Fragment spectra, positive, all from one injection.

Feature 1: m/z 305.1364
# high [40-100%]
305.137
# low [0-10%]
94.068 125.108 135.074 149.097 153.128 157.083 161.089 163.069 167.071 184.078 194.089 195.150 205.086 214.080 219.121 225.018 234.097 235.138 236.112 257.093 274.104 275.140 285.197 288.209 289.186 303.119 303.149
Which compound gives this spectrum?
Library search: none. Formula: undetermined. Fragments with one fitting formula: 153.128 C10H17O+, 125.108 C7H13N2+. RT = 3.0 min

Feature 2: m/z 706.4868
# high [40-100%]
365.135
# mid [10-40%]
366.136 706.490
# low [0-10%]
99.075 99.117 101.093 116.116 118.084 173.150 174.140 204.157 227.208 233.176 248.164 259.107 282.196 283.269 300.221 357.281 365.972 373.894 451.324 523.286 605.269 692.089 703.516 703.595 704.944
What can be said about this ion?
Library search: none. Formula: undetermined. Fragments with one fitting formula: 118.084 C5H12NO2+, 99.117 C7H15+. RT = 6.8 min

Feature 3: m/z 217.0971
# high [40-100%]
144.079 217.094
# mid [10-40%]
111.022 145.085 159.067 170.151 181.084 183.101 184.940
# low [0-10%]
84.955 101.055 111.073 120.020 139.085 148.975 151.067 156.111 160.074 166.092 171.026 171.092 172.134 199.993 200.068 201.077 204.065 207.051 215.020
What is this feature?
Ion C12H13N2O2+, likely [M+H]+ of C12H12N2O2; structure open. (p = 0.84). RT = 2.1 min.
Peak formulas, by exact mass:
144.079 C10H10N+ loss of C2H3NO2
160.074 C10H10NO+ loss of C2H3NO
171.092 C11H11N2+ loss of CH2O2
200.068 C12H10NO2+ loss of NH3
217.094 precursor

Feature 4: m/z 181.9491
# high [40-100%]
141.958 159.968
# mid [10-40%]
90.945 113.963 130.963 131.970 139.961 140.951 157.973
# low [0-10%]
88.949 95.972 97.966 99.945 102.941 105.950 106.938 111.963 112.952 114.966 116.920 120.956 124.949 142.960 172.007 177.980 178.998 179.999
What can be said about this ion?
Likely inorganic or metal-containing ion. (p = 0.80). RT = 7.6 min

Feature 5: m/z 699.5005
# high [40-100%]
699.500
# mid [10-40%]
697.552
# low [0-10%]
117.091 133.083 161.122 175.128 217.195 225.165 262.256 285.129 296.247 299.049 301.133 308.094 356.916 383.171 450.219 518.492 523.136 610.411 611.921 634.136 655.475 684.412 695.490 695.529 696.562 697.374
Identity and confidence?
Likely inorganic or metal-containing ion. A better scan would help confirm this. (p = 0.75). RT = 6.3 min

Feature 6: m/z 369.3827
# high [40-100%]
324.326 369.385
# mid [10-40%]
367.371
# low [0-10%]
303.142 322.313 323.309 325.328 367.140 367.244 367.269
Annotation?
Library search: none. Formula candidates: C23H49N2O+ 0.09. Mass differences fit C2H7N to 324.326. RT = 5.1 min

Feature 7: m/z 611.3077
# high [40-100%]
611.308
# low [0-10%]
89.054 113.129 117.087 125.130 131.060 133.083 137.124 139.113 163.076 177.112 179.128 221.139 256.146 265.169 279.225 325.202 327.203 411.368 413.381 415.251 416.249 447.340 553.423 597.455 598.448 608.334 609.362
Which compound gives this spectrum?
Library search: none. Formula: undetermined. Fragments with one fitting formula: 139.113 C9H15O+, 125.130 C9H17+. RT = 5.0 min

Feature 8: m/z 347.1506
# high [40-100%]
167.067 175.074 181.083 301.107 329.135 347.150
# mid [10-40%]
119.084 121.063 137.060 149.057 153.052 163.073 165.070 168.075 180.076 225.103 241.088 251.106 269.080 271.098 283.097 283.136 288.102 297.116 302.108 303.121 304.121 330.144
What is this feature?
Ion C19H23O6+, likely [M+H]+ of C19H22O6; structure open. A better scan would help confirm this. (p = 0.88). RT = 2.4 min.
Peak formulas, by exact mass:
119.084 C9H11+
121.063 C8H9O+
137.060 C8H9O2+
163.073 C10H11O2+ loss of C9H12O4
165.070 C13H9+ loss of C6H14O6
175.074 C11H11O2+ loss of C8H12O4
181.083 C10H13O3+ loss of C9H10O3
251.106 C17H15O2+ loss of C2H8O4
269.080 C16H13O4+ loss of C3H10O2
271.098 C16H15O4+ loss of C3H8O2
283.097 C17H15O4+ loss of C2H8O2
301.107 C17H17O5+ loss of C2H6O
303.121 C17H19O5+ loss of C2H4O
329.135 C19H21O5+ loss of H2O
347.150 precursor
Chance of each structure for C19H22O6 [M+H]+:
Oc1ccc2cc1-c1cc(ccc1O)CC(O)C(O)CC(O)C(O)C2, p=29%
Oc1ccc2cc1-c1cc(ccc1O)CC(O)C(O)C(O)CC(O)C2, p=9%
none of these, p=62%

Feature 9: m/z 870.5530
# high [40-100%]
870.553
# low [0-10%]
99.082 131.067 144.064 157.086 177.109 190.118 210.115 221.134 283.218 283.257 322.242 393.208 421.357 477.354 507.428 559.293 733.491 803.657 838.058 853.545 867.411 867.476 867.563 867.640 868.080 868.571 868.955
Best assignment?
Best ion formula, uncertain: C40H88NO14S2+. This ion alone may not settle the call. RT = 5.3 min

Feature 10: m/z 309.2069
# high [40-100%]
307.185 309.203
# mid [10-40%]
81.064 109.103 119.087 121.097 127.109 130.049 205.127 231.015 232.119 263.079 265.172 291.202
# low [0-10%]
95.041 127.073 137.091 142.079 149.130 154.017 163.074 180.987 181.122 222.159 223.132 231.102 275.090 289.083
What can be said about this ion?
Best ion formula, uncertain: C18H29O4+. A better scan would help confirm this. Some main peaks are unassigned, so the spectrum may be mixed. RT = 3.4 min

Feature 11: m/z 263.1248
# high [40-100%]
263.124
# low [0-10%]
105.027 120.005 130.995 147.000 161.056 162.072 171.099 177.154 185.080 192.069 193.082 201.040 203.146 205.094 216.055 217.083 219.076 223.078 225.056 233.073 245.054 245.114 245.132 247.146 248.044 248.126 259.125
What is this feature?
Best ion formula, uncertain: C13H20NaO4+. This ion alone may not settle the call. RT = 3.0 min

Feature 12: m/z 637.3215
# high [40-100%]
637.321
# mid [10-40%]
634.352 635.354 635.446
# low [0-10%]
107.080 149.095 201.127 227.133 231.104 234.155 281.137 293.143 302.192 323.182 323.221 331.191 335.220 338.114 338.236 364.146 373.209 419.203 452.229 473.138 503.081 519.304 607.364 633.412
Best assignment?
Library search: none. Formula: undetermined. Fragments with one fitting formula: 107.080 C3H11N2O2+. RT = 4.0 min

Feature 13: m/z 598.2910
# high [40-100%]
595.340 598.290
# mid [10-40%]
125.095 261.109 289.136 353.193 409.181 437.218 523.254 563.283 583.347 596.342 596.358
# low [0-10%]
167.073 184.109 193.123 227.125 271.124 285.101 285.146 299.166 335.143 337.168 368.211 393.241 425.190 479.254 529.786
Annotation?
Best ion formula, uncertain: C33H41N3NaO6+. This ion alone may not settle the call. (p = 0.63). RT = 3.8 min.
Peak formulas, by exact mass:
125.095 C8H13O+
193.123 C12H17O2+
409.181 C28H25O3+ loss of C5H16N3NaO3
523.254 C31H36N2NaO4+ loss of C2H5NO2
598.290 precursor

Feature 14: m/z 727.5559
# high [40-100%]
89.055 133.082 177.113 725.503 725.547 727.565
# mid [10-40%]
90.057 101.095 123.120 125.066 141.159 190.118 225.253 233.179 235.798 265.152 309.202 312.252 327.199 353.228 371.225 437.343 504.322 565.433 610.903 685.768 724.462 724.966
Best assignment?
Best ion formula, uncertain: C38H79O12+. A better scan would help confirm this. Some main peaks are unassigned, so the spectrum may be mixed. RT = 5.6 min

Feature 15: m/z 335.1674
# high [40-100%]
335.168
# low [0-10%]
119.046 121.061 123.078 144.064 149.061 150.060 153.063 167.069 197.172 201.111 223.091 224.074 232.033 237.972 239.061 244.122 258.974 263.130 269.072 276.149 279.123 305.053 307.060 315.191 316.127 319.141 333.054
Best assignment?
The ion is C13H28NaO8+. This ion alone may not settle the call. RT = 2.1 min

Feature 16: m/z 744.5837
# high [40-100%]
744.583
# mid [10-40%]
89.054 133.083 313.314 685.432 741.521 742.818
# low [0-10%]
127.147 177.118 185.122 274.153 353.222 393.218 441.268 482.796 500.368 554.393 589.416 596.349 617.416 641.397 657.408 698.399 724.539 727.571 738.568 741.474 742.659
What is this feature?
The ion is C38H82NO12+. A better scan would help confirm this. RT = 5.6 min

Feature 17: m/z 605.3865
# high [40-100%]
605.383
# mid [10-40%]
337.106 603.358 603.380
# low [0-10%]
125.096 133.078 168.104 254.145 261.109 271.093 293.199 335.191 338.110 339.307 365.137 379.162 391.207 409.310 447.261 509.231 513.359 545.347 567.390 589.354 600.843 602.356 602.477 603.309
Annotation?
Best ion formula, uncertain: C29H58NaO11+. This ion alone may not settle the call. RT = 4.4 min

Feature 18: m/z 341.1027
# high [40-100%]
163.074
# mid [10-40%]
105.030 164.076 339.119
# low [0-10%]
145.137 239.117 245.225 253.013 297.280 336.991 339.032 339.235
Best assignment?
The ion is C19H17O6+. A better scan would help confirm this. (p = 0.96). RT = 4.5 min.
Peak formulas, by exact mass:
163.074 C10H11O2+ loss of C9H6O4

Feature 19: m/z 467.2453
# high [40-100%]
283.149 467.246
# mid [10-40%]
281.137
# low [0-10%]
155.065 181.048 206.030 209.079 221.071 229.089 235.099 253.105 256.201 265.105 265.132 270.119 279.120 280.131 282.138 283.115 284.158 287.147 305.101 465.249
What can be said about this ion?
The ion is C19H40NaO11+. This ion alone may not settle the call. RT = 2.4 min

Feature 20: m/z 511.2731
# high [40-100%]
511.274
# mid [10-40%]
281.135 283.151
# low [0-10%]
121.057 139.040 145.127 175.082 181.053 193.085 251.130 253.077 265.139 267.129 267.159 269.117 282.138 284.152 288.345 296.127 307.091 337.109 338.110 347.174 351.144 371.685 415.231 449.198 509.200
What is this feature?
Best ion formula, uncertain: C21H44NaO12+. This ion alone may not settle the call. RT = 2.5 min

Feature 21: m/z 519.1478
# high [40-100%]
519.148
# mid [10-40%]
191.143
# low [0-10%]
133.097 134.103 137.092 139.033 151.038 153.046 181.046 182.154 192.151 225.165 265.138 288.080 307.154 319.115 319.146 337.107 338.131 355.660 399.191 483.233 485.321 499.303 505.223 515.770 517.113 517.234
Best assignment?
The ion is C23H28NaO12+. This ion alone may not settle the call. RT = 2.9 min

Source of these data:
Organism or sample type: Homo sapiens
MS platform: maXis
Study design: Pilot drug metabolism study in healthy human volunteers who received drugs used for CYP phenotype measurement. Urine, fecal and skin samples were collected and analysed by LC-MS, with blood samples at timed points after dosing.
Clinical group: healthy
Material: skin
Title: DrugMetabolism
Repository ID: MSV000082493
